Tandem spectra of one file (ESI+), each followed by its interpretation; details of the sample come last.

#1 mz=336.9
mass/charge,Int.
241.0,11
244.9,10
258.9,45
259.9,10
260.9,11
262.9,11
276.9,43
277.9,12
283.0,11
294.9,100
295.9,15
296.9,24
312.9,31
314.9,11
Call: Likely inorganic or metal-containing ion. tR 1.7 min.

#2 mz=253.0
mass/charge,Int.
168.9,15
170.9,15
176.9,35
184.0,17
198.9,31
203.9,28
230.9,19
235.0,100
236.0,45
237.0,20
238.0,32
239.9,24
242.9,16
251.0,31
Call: Likely inorganic or metal-containing ion. tR 1.7 min.

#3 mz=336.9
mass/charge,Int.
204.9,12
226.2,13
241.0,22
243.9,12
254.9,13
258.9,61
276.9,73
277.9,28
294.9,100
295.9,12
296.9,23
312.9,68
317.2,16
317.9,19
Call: Likely inorganic or metal-containing ion. tR 1.4 min.

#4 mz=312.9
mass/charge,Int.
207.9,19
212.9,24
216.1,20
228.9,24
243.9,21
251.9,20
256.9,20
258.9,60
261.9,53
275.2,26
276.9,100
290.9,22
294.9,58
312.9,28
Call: Likely inorganic or metal-containing ion. tR 1.5 min.

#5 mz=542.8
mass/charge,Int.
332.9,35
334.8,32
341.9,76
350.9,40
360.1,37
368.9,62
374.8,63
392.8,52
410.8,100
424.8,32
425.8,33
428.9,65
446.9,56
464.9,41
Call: Likely inorganic or metal-containing ion. tR 1.5 min.

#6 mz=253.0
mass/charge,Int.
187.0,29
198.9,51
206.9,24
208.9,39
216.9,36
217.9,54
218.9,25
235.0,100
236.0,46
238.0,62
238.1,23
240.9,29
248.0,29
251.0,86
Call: Likely inorganic or metal-containing ion. tR 1.4 min.

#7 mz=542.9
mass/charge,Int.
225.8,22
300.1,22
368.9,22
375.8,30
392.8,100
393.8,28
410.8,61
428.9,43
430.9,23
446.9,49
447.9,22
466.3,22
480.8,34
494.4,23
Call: Likely inorganic or metal-containing ion. tR 1.4 min.

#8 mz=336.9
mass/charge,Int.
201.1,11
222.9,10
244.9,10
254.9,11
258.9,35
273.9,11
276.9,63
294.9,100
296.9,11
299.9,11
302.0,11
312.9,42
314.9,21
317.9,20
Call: Likely inorganic or metal-containing ion. tR 1.6 min.

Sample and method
Source: Cyanobacteria
Mass spectrometer: microTOF LC
Preparation in this study: Crude extracts and 75% and 100% MeOH fractions after C8 chromatography; analysed by LC-MS on a microTOF LC instrument.
Setting: freshwater
Material: culture extract
Method: microTOF LC
Title: Freshwater Cyanobacteria Crudes and Fractions University of Hawaii at Manoa
